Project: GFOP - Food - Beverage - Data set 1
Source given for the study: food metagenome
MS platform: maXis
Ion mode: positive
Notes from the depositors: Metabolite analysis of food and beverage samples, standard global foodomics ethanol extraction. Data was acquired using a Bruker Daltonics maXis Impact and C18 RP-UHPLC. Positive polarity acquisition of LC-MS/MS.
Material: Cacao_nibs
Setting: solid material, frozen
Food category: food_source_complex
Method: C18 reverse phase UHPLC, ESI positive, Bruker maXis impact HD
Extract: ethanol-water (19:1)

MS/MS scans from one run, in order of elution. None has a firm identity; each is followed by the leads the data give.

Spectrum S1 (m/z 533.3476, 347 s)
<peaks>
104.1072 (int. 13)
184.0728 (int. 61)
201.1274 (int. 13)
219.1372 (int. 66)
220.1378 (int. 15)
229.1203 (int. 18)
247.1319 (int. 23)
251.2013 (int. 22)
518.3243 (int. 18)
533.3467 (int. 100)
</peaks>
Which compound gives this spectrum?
Small ions: 104.1072 C5H14NO+. Possible markers: 104.1072 (choline). Formula: undetermined. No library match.

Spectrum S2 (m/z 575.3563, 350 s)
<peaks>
327.2137 (int. 100) = C16H32NaO5+
328.2186 (int. 25)
343.1804 (int. 5)
573.3260 (int. 6)
575.3574 (int. 79) = precursor
</peaks>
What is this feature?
Ion C31H52NaO8+, likely [M+Na]+ of C31H52O8; structure open. This ion alone may not settle the call. Estimated probability 0.86.

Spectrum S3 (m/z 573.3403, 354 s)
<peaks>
285.1114 (int. 4) = C17H17O4+
287.1264 (int. 21) = C15H20NaO4+
291.1903 (int. 4)
309.2051 (int. 34) = C18H29O4+
310.2067 (int. 6)
327.2120 (int. 7)
343.1793 (int. 3)
571.3279 (int. 30)
573.3403 (int. 100) = precursor
</peaks>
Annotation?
Tentative composition C31H50NaO8+. This ion alone may not settle the call. Estimated probability 0.51.

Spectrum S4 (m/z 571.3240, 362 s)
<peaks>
229.1215 (int. 7) = C15H17O2+
251.2007 (int. 29) = C16H27O2+
269.2127 (int. 11)
285.1097 (int. 16) = C15H18NaO4+
309.2034 (int. 32) = C16H30NaO4+
310.2072 (int. 6)
311.2216 (int. 6) = C18H31O4+
325.1975 (int. 8) = C16H30NaO5+
327.2157 (int. 20) = C18H31O5+
571.3247 (int. 100) = precursor
</peaks>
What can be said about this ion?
Ion C31H48NaO8+, likely [M+Na]+ of C31H48O8; structure open. This ion alone may not settle the call. Estimated probability 0.72.

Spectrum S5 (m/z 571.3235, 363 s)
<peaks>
229.1222 (int. 8) = C15H17O2+
251.2002 (int. 15) = C16H27O2+
269.2116 (int. 5) = C16H29O3+
285.1109 (int. 21)
309.2039 (int. 33) = C16H30NaO4+
310.2039 (int. 8)
311.2202 (int. 12) = C16H32NaO4+
327.2146 (int. 20) = C16H32NaO5+
343.1782 (int. 5)
571.3225 (int. 100) = precursor
</peaks>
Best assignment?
Ion C31H48NaO8+, likely [M+Na]+ of C31H48O8; structure open. This ion alone may not settle the call. Estimated probability 0.70.

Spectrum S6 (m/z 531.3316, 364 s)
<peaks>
81.0701 (int. 25) = C6H9+
95.0852 (int. 28) = C7H11+
211.1113 (int. 30) = C15H15O+
217.1217 (int. 100) = C14H17O2+
227.1069 (int. 32) = C15H15O2+
229.1215 (int. 68) = C15H17O2+
233.1902 (int. 26) = C16H25O+
245.1158 (int. 41)
251.2000 (int. 66) = C16H27O2+
531.3316 (int. 92) = precursor
</peaks>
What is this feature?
Tentative composition C31H47O7+. Estimated probability 0.54.

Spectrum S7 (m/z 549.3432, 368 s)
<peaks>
109.1011 (int. 24) = C8H13+
215.1797 (int. 21) = C16H23+
217.1221 (int. 50) = C14H17O2+
233.1907 (int. 32) = C16H25O+
251.2005 (int. 100) = C16H27O2+
252.2049 (int. 18)
253.2153 (int. 20) = C16H29O2+
269.2115 (int. 23) = C16H29O3+
531.3307 (int. 63) = C31H47O7+ loss of H2O
532.3317 (int. 30)
</peaks>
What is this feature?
Ion C31H49O8+, likely [M+H]+ of C31H48O8; structure open. Estimated probability 0.77.

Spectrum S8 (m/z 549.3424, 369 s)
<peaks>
109.1011 (int. 26) = C8H13+
215.1795 (int. 17) = C16H23+
217.1226 (int. 53) = C14H17O2+
233.1891 (int. 27) = C16H25O+
245.1180 (int. 16) = C15H17O3+
251.2000 (int. 100) = C16H27O2+
252.2025 (int. 18)
269.2106 (int. 26) = C16H29O3+
531.3320 (int. 90) = C31H47O7+ loss of H2O
532.3367 (int. 27)
</peaks>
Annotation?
Ion C31H49O8+, likely [M+H]+ of C31H48O8; structure open. Estimated probability 0.77.

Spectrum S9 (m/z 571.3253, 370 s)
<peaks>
213.1293 (int. 1)
251.2046 (int. 2)
285.1075 (int. 20)
286.1133 (int. 3)
309.2035 (int. 32) = C16H30NaO4+
310.2073 (int. 6)
327.2154 (int. 2)
343.1790 (int. 3)
533.3340 (int. 2)
571.3251 (int. 100) = precursor
</peaks>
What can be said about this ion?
Ion C31H48NaO8+, likely [M+Na]+ of C31H48O8; structure open. This ion alone may not settle the call. Estimated probability 0.72.

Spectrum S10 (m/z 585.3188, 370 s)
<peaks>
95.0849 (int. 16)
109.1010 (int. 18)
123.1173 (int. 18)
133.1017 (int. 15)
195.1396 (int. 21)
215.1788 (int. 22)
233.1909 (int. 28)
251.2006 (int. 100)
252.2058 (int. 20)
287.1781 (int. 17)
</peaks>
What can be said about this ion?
Small ions: 133.1017 C10H13+, 123.1173 C9H15+, 109.1010 C8H13+. Formula: undetermined. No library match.

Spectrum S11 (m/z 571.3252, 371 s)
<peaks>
111.0813 (int. 2) = C7H11O+
229.1216 (int. 2) = C15H17O2+
251.1918 (int. 2)
285.1113 (int. 20) = C17H17O4+
291.1945 (int. 3)
309.2029 (int. 31) = C16H30NaO4+
310.2092 (int. 7)
325.1714 (int. 2)
343.1775 (int. 5)
571.3248 (int. 100) = precursor
</peaks>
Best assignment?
Ion C31H48NaO8+, likely [M+Na]+ of C31H48O8; structure open. This ion alone may not settle the call. Estimated probability 0.72.

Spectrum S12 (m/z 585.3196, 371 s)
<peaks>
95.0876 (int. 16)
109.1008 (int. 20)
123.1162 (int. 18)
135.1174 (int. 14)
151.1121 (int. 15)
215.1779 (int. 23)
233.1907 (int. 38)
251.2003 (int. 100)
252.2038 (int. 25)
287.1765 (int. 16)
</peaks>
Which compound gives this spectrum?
Small ions: 151.1121 C10H15O+, 135.1174 C10H15+, 109.1008 C8H13+. Formula: undetermined. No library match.

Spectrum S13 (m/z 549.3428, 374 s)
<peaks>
95.0863 (int. 15) = C7H11+
109.1008 (int. 17) = C8H13+
199.1123 (int. 15) = C14H15O+
227.1063 (int. 69) = C15H15O2+
233.1892 (int. 26) = C16H25O+
245.1176 (int. 41) = C15H17O3+
251.2006 (int. 100) = C16H27O2+
252.2038 (int. 16)
269.2099 (int. 17)
495.3114 (int. 18) = C31H43O5+ loss of 3 H2O
</peaks>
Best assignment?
Ion C31H49O8+, likely [M+H]+ of C31H48O8; structure open. Estimated probability 0.74.

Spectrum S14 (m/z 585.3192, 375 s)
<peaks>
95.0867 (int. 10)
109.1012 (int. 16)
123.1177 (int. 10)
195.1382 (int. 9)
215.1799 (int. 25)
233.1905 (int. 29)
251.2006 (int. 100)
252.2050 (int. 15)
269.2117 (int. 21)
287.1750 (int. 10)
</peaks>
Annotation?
Small ions: 109.1012 C8H13+. Formula: undetermined. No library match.

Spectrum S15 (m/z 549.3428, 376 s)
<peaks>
95.0856 (int. 18) = C7H11+
109.1016 (int. 30) = C8H13+
209.0962 (int. 19) = C15H13O+
215.1790 (int. 20) = C16H23+
227.1066 (int. 73) = C15H15O2+
233.1902 (int. 31) = C16H25O+
245.1175 (int. 41) = C15H17O3+
251.2003 (int. 100) = C16H27O2+
269.2122 (int. 19)
495.3119 (int. 21) = C31H43O5+ loss of 3 H2O
</peaks>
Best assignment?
Ion C31H49O8+, likely [M+H]+ of C31H48O8; structure open. Estimated probability 0.73.

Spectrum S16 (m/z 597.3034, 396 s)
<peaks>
98.9841 (int. 5) = H4O4P+
155.0102 (int. 15) = C3H8O5P+
261.0374 (int. 4) = C6H14O9P+
263.2367 (int. 6) = C18H31O+
335.0746 (int. 5) = C9H20O11P+
337.2738 (int. 100) = C21H37O3+
338.2783 (int. 24)
</peaks>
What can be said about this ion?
Tentatively the lipid LPI 18:2 (C27H49O12P, [M+H]+). Estimated probability 0.67.

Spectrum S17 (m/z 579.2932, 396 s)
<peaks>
98.9829 (int. 16)
155.0104 (int. 100) = C3H8O5P+
245.2278 (int. 15)
251.2003 (int. 21) = C16H27O2+
263.2356 (int. 22)
325.1682 (int. 8)
337.2745 (int. 24) = C21H37O3+
338.2701 (int. 8)
343.1764 (int. 40)
344.1817 (int. 11)
</peaks>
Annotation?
Tentative composition C27H48O11P+. Estimated probability 0.80.

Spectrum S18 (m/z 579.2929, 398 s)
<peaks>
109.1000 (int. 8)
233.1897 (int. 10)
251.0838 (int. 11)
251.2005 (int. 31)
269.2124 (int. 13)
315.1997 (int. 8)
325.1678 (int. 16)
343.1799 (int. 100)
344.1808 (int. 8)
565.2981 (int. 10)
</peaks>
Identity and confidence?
Tentative composition C27H48O11P+. A better scan would help confirm this. Some main peaks are unassigned, so the spectrum may be mixed.

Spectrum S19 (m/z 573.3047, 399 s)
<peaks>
109.1024 (int. 6)
251.2016 (int. 7)
311.2192 (int. 10)
313.2748 (int. 100) = C19H37O3+
314.2772 (int. 18)
325.1770 (int. 5) = C14H30O6P+
343.1795 (int. 36)
344.1810 (int. 7)
361.1905 (int. 6)
541.3118 (int. 6)
</peaks>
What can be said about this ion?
Probably LPI 16:0, C25H49O12P, as [M+H]+. A better scan would help confirm this. Estimated probability 0.81.

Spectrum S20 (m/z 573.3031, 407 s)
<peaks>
155.0104 (int. 12) = C3H8O5P+
239.2378 (int. 4) = C16H31O+
313.2739 (int. 100) = C19H37O3+
314.2767 (int. 23)
</peaks>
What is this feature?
Probably LPI 16:0, C25H49O12P, as [M+H]+. Estimated probability 0.90.

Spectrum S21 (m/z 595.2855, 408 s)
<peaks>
104.1080 (int. 14)
265.0070 (int. 10)
283.0191 (int. 20) = C6H13NaO9P+
313.2717 (int. 25)
339.2878 (int. 100) = C19H40NaO3+
340.2935 (int. 8)
415.2242 (int. 12)
433.2328 (int. 8) = C19H39NaO7P+
556.3354 (int. 9)
595.2863 (int. 37) = precursor
</peaks>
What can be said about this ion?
Tentatively the lipid LPI 16:0 (C25H49O12P, [M+Na]+). Estimated probability 0.57.

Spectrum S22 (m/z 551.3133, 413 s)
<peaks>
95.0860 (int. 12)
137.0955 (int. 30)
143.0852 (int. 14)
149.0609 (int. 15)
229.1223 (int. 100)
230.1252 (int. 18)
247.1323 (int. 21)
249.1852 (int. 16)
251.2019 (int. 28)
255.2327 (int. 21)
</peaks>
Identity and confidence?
Small ions: 143.0852 C11H11+, 95.0860 C7H11+. Formula: undetermined. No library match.

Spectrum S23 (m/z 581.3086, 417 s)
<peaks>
95.0872 (int. 4)
98.9842 (int. 11) = H4O4P+
121.1015 (int. 6) = C9H13+
135.1167 (int. 6) = C10H15+
155.0104 (int. 100) = C3H8O5P+
247.2426 (int. 10) = C18H31+
265.2527 (int. 16) = C18H33O+
317.0629 (int. 8) = C9H18O10P+
339.2907 (int. 35)
340.2902 (int. 5)
</peaks>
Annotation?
Tentatively the lipid LPI 18:1 (C27H51O12P, [M+H-H2O]+). Estimated probability 0.54.

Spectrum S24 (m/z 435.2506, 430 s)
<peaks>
98.9837 (int. 29) = H4O4P+
107.0849 (int. 11) = C8H11+
123.1150 (int. 11)
133.1015 (int. 11) = C10H13+
155.0104 (int. 63) = C3H8O5P+
173.0205 (int. 19) = C3H10O6P+
175.1455 (int. 11)
263.2380 (int. 26)
337.2745 (int. 100) = C21H37O3+ loss of H3PO4
338.2800 (int. 21)
</peaks>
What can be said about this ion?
Tentatively the lipid LPA 18:2 (C21H39O7P, [M+H]+). Estimated probability 0.57.

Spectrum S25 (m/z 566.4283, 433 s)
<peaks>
86.0967 (int. 17) = C5H12N+
199.1804 (int. 47) = C11H23N2O+
200.1848 (int. 8)
227.1750 (int. 100) = C12H23N2O2+
228.1798 (int. 14)
267.2444 (int. 9)
295.2393 (int. 11)
340.2608 (int. 43)
341.2623 (int. 10)
453.3422 (int. 11) = C24H45N4O4+
</peaks>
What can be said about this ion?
Tentatively Viscumamide, CCC(C)C1NC(=O)C(CC(C)C)NC(=O)C(C(C)CC)NC(=O)C(CC(C)C)NC(=O)C(CC(C)C)NC1=O or a related isomer (C30H55N5O5, [M+H]+). Class: Carboxylic acids and derivatives. Estimated probability 0.52.
Structure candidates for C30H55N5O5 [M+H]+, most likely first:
- CC(C)CC1NC(=O)C(CC(C)C)NC(=O)C(CC(C)C)NC(=O)C(CC(C)C)NC(=O)C(CC(C)C)NC1=O: 19%
- Viscumamide, CCC(C)C1NC(=O)C(CC(C)C)NC(=O)C(C(C)CC)NC(=O)C(CC(C)C)NC(=O)C(CC(C)C)NC1=O: 13%
- Clavatustide C, CCC(C)C1NC(=O)C(CC(C)C)NC(=O)C(CC(C)C)NC(=O)C(CC(C)C)NC(=O)C(C(C)CC)NC1=O: 7%
- Cyclo-(L-Ile-Leu-Leu-Leu-Leu), CCC(C)C1NC(=O)C(CC(C)C)NC(=O)C(CC(C)C)NC(=O)C(CC(C)C)NC(=O)C(CC(C)C)NC1=O: 7%
- other: 54%

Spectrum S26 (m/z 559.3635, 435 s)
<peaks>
187.0749 (int. 32) = C12H11O2+
199.1112 (int. 22) = C14H15O+
205.0852 (int. 15) = C12H13O3+
217.1217 (int. 23) = C14H17O2+
227.1086 (int. 20)
245.1169 (int. 22) = C15H17O3+
245.1521 (int. 17)
273.1476 (int. 22) = C17H21O3+
291.1573 (int. 23)
559.3625 (int. 100) = precursor
</peaks>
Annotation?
Tentative composition C33H51O7+. Estimated probability 0.67.

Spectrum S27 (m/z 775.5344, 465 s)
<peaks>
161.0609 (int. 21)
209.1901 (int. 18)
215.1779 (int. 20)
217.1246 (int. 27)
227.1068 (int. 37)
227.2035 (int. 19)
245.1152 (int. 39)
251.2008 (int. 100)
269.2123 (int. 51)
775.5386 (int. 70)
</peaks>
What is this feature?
Formula: undetermined. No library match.

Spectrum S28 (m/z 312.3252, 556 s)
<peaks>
256.2639 (int. 93) = C16H34NO+ loss of C4H8
257.2666 (int. 19)
312.3261 (int. 100) = precursor
</peaks>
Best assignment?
Tentatively N-ethyloctadecanamide, CCCCCCCCCCCCCCCCCC(=O)NCC or a related isomer (C20H41NO, [M+H]+). Estimated probability 0.52.

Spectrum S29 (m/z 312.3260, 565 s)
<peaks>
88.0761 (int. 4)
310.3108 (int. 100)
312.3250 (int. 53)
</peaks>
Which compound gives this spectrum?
The ion is C20H42NO+.

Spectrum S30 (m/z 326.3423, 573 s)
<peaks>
88.0771 (int. 3)
102.0926 (int. 3)
256.2635 (int. 56) = C16H34NO+ loss of C5H10
257.2677 (int. 8)
326.3416 (int. 100) = precursor
</peaks>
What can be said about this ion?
[M+H]+ of C21H43NO; probably amylamine-C16:0, CCCCCCCCCCCCCCCC(=O)NCCCCC or a near isomer. A better scan would help confirm this. Estimated probability 0.75.
Structure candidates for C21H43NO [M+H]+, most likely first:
- amylamine-C16:0, CCCCCCCCCCCCCCCC(=O)NCCCCC: 11%
- N-decylundecanamide, CCCCCCCCCCNC(=O)CCCCCCCCCC: 3%
- N-pentan-3-ylhexadecanamide, CCCCCCCCCCCCCCCC(=O)NC(CC)CC: 3%
- other: 83%
